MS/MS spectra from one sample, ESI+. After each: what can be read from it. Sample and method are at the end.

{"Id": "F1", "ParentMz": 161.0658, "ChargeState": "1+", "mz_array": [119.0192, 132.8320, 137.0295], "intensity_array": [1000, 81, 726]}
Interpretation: Likely magnesium adduct ion: MgC5H13O4+. This scan alone may not settle the call. RT = 2.6 min

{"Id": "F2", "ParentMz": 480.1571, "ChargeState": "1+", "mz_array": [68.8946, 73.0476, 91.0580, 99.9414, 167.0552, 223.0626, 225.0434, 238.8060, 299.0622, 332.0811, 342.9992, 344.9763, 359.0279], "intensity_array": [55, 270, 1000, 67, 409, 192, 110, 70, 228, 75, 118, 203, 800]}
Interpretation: Likely siloxane background ion. RT = 2.6 min

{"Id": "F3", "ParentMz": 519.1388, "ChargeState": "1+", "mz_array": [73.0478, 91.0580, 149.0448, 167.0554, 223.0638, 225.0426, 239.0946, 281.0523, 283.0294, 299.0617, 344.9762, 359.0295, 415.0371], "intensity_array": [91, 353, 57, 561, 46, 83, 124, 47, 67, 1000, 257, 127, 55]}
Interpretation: Likely siloxane background ion. RT = 2.5 min

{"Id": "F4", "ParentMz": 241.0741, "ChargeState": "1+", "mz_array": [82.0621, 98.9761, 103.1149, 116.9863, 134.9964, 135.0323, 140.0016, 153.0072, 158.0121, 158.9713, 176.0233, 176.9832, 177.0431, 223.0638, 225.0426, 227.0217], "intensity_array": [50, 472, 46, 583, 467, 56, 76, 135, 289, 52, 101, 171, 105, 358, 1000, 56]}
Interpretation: Likely siloxane background ion. The spectrum may be mixed. RT = 2.5 min

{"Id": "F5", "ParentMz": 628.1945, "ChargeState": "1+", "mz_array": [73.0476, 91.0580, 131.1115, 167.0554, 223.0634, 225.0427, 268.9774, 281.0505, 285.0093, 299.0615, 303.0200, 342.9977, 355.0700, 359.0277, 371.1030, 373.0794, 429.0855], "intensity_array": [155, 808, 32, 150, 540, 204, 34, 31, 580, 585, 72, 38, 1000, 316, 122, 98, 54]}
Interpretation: Likely siloxane background ion. RT = 2.5 min

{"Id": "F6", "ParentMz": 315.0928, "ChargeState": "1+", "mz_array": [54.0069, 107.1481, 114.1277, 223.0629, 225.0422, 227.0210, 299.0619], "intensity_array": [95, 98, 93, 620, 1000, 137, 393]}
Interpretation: Likely siloxane background ion. RT = 2.5 min

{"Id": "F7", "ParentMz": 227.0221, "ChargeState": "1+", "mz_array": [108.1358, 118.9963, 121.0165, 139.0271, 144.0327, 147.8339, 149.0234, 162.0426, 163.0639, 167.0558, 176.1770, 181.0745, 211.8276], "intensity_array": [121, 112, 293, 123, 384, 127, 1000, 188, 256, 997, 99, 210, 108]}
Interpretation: Likely siloxane background ion. The spectrum may be mixed. RT = 2.6 min

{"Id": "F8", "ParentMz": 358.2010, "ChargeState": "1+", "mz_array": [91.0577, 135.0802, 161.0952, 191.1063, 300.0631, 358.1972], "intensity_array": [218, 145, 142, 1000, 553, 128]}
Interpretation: [M+NH4]+ of C21H24O4, probably Bisphenol A diglycidyl ether, CC(C)(c1ccc(OCC2CO2)cc1)c1ccc(OCC2CO2)cc1. RT = 2.5 min.
Peak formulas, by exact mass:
135.0802: C9H11O+
191.1063: C12H15O2+ (*C(C)(C)c1ccc(OCC2CO2)cc1)
Structure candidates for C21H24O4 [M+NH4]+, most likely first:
Bisphenol A diglycidyl ether, CC(C)(c1ccc(OCC2CO2)cc1)c1ccc(OCC2CO2)cc1 (71%)
not listed (29%)

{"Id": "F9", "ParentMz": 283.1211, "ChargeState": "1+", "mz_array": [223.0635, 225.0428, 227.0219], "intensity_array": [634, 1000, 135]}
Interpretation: Likely siloxane background ion. RT = 2.5 min

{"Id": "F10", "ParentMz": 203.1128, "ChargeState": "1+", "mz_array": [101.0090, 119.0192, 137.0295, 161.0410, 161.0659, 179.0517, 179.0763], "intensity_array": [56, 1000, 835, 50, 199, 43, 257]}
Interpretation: Likely magnesium adduct ion: MgC8H19O4+. RT = 2.5 min

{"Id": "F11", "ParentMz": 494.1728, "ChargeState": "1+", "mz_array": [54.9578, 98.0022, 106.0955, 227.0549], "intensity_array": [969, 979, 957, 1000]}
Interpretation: Likely siloxane background ion. This scan alone may not settle the call. RT = 2.5 min

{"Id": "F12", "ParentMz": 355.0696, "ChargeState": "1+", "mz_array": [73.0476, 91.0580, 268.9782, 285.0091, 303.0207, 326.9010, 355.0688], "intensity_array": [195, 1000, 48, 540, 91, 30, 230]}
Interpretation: Likely siloxane background ion. RT = 2.5 min

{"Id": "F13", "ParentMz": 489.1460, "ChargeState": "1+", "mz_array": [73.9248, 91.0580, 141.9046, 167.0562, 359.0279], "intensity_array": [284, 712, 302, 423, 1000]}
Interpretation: Likely siloxane background ion. RT = 2.6 min

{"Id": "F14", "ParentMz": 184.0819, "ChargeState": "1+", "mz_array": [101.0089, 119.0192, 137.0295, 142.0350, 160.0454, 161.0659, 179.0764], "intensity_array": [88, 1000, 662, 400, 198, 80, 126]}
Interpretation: Likely magnesium adduct ion: MgC7H14NO3+. RT = 2.5 min

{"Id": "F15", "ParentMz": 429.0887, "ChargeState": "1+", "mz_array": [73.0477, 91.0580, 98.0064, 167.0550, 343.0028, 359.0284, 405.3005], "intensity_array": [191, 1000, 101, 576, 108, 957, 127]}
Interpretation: Likely siloxane background ion. RT = 2.5 min

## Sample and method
Organism: Homo sapiens
Mass spectrometer: Thermo Scientific Q Exactive Orbitrap
Study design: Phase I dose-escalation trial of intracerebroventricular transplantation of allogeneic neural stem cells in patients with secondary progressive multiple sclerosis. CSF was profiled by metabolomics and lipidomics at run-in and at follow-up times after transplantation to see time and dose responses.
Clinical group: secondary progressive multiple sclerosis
Time: run-in end (before transplantation)
Material: cerebrospinal fluid
Treatment: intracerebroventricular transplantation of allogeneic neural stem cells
Method: lipidomics positive mode
Title: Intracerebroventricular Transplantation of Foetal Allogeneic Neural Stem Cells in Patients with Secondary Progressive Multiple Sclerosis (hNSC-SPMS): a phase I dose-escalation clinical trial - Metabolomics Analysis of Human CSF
